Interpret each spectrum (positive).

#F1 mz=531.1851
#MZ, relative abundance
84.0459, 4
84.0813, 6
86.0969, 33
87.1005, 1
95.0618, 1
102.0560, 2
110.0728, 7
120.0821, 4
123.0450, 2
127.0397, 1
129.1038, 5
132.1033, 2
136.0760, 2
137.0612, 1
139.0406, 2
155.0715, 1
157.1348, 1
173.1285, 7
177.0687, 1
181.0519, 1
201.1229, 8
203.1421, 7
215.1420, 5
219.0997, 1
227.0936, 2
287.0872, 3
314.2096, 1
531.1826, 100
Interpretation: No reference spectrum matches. No formula scored well. Low-mass fragments fit 136.0760 C8H10NO+, 102.0560 C4H8NO2+, 86.0969 C5H12N+, 84.0813 C5H10N+. Often a marker: 86.0969 (leucine or isoleucine immonium), 84.0813 (lysine or pipecolate immonium); isomers are possible. Eluted at 2.0 min.

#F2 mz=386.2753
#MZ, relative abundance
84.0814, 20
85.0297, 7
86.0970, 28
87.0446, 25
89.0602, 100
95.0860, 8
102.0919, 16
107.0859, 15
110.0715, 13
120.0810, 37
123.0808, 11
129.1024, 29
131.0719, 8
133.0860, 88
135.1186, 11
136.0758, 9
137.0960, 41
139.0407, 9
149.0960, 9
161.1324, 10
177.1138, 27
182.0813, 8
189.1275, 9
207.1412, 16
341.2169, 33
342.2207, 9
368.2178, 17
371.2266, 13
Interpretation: Ion formula probably C17H40NO8+. This scan alone may not settle the call. Confidence 0.75. Eluted at 2.1 min.
Annotated peaks: 341.2169 C15H33O8+ | 189.1275 C13H17O+ | 182.0813 C9H12NO3+ | 177.1138 C11H15NO+• | 161.1324 C12H17+ | 149.0960 C10H13O+ | 137.0960 C9H13O+ | 133.0860 C6H13O3+ | 123.0808 C8H11O+ | 107.0859 C8H11+ | 95.0860 C7H11+ | 89.0602 C4H9O2+ | 87.0446 C4H7O2+

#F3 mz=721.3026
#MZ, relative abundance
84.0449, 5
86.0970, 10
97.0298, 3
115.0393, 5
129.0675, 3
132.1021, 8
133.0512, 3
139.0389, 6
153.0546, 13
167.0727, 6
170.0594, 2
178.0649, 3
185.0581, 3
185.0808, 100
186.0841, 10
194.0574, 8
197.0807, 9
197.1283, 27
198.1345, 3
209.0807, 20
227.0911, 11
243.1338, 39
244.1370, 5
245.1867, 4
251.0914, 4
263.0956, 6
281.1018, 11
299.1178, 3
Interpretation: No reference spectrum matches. No formula scored well. Low-mass fragments fit 132.1021 C6H14NO2+, 115.0393 C5H7O3+, 86.0970 C5H12N+. Eluted at 1.9 min.

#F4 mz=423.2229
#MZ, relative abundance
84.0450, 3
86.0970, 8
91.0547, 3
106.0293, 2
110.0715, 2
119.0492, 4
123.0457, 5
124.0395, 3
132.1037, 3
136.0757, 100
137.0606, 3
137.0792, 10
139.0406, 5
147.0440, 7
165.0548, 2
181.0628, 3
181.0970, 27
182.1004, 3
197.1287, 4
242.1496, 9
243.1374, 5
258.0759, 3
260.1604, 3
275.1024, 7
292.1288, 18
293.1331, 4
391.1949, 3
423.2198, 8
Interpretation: [M+H]+ of C20H30N4O6; a weak lead is Tyr-Gln-Leu, CC(C)CC(NC(=O)C(CCC(N)=O)NC(=O)C(N)Cc1ccc(O)cc1)C(=O)O or something close to it. Confidence 0.52. Eluted at 2.1 min.
Possible structures for C20H30N4O6 [M+H]+ (probability): Tyr-Gln-Leu, CC(C)CC(NC(=O)C(CCC(N)=O)NC(=O)C(N)Cc1ccc(O)cc1)C(=O)O: 34% | Tyr-Gln-Ile, CCC(C)C(NC(=O)C(CCC(N)=O)NC(=O)C(N)Cc1ccc(O)cc1)C(=O)O: 11% | not listed: 55%
Annotated peaks: 423.2198 precursor | 292.1288 C14H18N3O4+ | 275.1024 C14H15N2O4+ | 243.1374 C16H19O2+ | 242.1496 C11H20N3O3+ | 197.1287 C10H17N2O2+ | 181.0970 C9H13N2O2+ | 147.0440 C9H7O2+ | 136.0757 C8H10NO+ | 86.0970 C5H12N+

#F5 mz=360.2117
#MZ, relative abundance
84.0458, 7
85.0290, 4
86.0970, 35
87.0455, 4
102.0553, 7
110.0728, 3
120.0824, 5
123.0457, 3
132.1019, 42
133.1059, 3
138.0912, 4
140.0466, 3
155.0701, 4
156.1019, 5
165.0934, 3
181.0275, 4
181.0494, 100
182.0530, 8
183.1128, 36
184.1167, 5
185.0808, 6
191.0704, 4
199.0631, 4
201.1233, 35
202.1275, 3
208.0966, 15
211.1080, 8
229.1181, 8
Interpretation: Likely formula C16H29N3O6 ([M+H]+, ion C16H30N3O6+). Confidence 0.85. Eluted at 1.8 min.
Possible structures for C16H29N3O6 [M+H]+ (probability): Glu-Val-Leu, CC(C)CC(NC(=O)C(NC(=O)C(N)CCC(=O)O)C(C)C)C(=O)O: 9% | Glu-Val-Ile, CCC(C)C(NC(=O)C(NC(=O)C(N)CCC(=O)O)C(C)C)C(=O)O: 3% | not listed: 88%
Annotated peaks: 229.1181 C10H17N2O4+ | 211.1080 C10H15N2O3+ | 201.1233 C9H17N2O3+ | 185.0808 C9H13O4+ | 183.1128 C9H15N2O2+ | 181.0494 C9H9O4+ | 156.1019 C8H14NO2+ | 155.0701 C8H11O3+ | 132.1019 C6H14NO2+ | 102.0553 C4H8NO2+ | 86.0970 C5H12N+

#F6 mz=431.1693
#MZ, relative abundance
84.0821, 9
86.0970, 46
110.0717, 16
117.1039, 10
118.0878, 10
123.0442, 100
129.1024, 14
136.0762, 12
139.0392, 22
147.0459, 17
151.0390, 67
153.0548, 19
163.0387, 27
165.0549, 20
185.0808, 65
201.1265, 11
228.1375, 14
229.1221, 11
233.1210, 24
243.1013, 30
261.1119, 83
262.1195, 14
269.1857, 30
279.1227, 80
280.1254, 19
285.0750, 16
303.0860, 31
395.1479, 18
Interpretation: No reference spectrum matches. No formula scored well. Neutral losses: 2 H2O to 395.1479. Low-mass fragments fit 139.0392 C7H7O3+, 136.0762 C8H10NO+, 86.0970 C5H12N+. Often a marker: 86.0970 (leucine or isoleucine immonium); isomers are possible. Eluted at 1.8 min.

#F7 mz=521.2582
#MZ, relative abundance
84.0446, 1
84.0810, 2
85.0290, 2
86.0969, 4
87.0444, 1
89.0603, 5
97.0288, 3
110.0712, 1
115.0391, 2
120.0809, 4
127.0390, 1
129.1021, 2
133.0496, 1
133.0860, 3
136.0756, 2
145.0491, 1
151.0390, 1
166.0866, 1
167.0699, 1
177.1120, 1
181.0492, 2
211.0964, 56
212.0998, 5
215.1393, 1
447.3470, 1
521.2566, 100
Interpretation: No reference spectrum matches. No formula scored well. Low-mass fragments fit 120.0809 C8H10N+, 89.0603 C4H9O2+, 86.0969 C5H12N+. Eluted at 2.2 min.

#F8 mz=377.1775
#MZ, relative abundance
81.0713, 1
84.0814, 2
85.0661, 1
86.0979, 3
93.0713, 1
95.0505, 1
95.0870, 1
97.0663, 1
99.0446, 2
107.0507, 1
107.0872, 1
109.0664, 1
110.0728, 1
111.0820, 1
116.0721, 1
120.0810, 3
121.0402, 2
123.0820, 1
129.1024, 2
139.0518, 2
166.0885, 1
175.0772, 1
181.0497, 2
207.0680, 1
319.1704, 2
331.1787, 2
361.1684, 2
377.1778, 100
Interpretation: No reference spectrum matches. No formula scored well. Low-mass fragments fit 120.0810 C8H10N+, 99.0446 C5H7O2+, 84.0814 C5H10N+. Often a marker: 120.0810 (phenylalanine immonium), 84.0814 (lysine or pipecolate immonium); isomers are possible. Eluted at 2.2 min.

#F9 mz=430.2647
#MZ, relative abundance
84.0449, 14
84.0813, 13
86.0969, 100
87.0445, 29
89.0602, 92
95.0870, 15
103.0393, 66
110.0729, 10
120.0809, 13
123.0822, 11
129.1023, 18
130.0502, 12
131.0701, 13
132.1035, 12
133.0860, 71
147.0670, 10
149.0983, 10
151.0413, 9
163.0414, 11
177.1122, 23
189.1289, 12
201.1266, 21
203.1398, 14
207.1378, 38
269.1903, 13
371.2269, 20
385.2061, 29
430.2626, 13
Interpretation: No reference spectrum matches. Candidate ion formulas, none certain: C18H40NO10+ 0.44. Neutral losses: C2H7N to 385.2061. Low-mass fragments fit 130.0502 C5H8NO3+, 120.0809 C8H10N+, 103.0393 C4H7O3+, 89.0602 C4H9O2+, 87.0445 C4H7O2+, 86.0969 C5H12N+, 84.0813 C5H10N+, 84.0449 C4H6NO+. Often a marker: 89.0602 (polyethylene glycol unit), 86.0969 (leucine or isoleucine immonium); isomers are possible. Eluted at 2.1 min.

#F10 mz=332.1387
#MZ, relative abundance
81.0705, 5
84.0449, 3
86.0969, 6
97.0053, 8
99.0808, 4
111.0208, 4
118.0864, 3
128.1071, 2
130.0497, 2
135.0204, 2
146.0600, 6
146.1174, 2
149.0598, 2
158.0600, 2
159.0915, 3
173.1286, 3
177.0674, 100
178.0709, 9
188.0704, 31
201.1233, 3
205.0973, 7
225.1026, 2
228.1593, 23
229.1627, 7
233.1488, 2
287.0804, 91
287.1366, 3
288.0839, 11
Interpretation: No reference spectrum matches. No formula scored well. Neutral losses: C2H7N to 287.0804. Low-mass fragments fit 86.0969 C5H12N+. Eluted at 2.0 min.

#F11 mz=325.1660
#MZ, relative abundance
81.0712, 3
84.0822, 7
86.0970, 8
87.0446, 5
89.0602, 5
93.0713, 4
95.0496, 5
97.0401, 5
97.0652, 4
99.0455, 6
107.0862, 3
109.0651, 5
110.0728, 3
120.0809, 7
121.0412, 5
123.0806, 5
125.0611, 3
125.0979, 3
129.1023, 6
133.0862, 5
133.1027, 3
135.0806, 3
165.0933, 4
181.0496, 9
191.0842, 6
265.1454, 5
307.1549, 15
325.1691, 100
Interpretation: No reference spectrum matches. No formula scored well. Neutral losses: H2O to 307.1549, C2H4O2 to 265.1454. Low-mass fragments fit 135.0806 C9H11O+, 133.0862 C6H13O3+, 120.0809 C8H10N+, 109.0651 C7H9O+, 107.0862 C8H11+, 97.0652 C6H9O+, 97.0401 C4H5N2O+, 95.0496 C6H7O+, 89.0602 C4H9O2+, 87.0446 C4H7O2+, 86.0970 C5H12N+. Often a marker: 133.0862 (polyethylene glycol unit), 120.0809 (phenylalanine immonium), 89.0602 (polyethylene glycol unit); isomers are possible. Eluted at 2.1 min.

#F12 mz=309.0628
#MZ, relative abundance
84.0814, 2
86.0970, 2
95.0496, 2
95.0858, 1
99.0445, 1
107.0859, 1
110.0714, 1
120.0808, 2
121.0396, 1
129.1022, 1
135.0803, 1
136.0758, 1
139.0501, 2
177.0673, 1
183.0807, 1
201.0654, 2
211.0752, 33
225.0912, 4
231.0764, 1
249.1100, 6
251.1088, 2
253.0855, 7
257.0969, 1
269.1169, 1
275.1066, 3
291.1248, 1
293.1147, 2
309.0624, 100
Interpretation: Ion formula probably C9H20NaO6P2+. This ion alone may not settle the call. Eluted at 2.0 min.

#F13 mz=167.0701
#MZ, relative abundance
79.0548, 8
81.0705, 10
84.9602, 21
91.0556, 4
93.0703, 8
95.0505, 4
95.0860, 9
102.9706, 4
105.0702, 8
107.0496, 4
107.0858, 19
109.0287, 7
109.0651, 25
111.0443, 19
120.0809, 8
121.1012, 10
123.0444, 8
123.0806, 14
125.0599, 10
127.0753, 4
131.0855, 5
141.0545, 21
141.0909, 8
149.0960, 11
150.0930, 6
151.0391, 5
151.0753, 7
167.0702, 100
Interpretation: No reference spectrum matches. No formula scored well. Neutral losses: C2H2O to 125.0599, CO2 to 123.0806, C2H2O3 to 93.0703, C3H2O3 to 81.0705. Low-mass fragments fit 125.0599 C7H9O2+, 123.0444 C7H7O2+, 111.0443 C6H7O2+, 109.0651 C7H9O+, 109.0287 C6H5O2+, 107.0858 C8H11+, 107.0496 C7H7O+, 105.0702 C8H9+, 95.0860 C7H11+, 93.0703 C7H9+, 81.0705 C6H9+, 79.0548 C6H7+. Eluted at 1.8 min.

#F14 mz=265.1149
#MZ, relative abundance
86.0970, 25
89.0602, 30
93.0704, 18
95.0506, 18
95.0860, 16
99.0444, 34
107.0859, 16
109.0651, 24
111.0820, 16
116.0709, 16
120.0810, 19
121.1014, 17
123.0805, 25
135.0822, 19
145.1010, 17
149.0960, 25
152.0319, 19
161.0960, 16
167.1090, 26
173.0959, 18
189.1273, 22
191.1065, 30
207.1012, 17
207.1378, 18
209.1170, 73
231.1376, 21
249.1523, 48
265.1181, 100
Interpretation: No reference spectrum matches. No formula scored well. Low-mass fragments fit 120.0810 C8H10N+, 116.0709 C5H10NO2+, 109.0651 C7H9O+, 107.0859 C8H11+, 99.0444 C5H7O2+, 95.0860 C7H11+, 93.0704 C7H9+, 89.0602 C4H9O2+, 86.0970 C5H12N+. Often a marker: 120.0810 (phenylalanine immonium), 89.0602 (polyethylene glycol unit), 86.0970 (leucine or isoleucine immonium); isomers are possible. Eluted at 2.0 min.

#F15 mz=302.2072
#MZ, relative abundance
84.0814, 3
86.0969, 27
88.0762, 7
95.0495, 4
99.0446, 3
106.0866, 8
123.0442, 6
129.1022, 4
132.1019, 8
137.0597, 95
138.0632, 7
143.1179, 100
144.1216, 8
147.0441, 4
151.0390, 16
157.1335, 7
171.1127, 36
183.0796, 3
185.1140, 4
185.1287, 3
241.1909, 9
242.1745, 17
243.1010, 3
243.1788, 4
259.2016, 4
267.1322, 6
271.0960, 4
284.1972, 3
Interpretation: Likely formula C14H27N3O4 ([M+H]+, ion C14H28N3O4+). Confidence 0.86. Eluted at 1.8 min.
Possible structures for C14H27N3O4 [M+H]+ (probability): Ala-Val-Leu, CC(C)CC(NC(=O)C(NC(=O)C(C)N)C(C)C)C(=O)O: 18% | Ala-Val-Ile, CCC(C)C(NC(=O)C(NC(=O)C(C)N)C(C)C)C(=O)O: 9% | not listed: 73%
Annotated peaks: 242.1745 C13H24NO3+ | 241.1909 C13H25N2O2+ | 171.1127 C8H15N2O2+ | 157.1335 C8H17N2O+ | 151.0390 C8H7O3+ | 143.1179 C7H15N2O+ | 137.0597 C8H9O2+ | 132.1019 C6H14NO2+ | 123.0442 C7H7O2+ | 106.0866 C4H12NO2+ | 88.0762 C4H10NO+ | 86.0969 C5H12N+

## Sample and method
Organism: Homo sapiens
Instrument: Q Exactive
Preparation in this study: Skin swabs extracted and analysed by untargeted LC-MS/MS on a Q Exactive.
Run details: material: skin swab
Data set: MS Person Group 2
Tags: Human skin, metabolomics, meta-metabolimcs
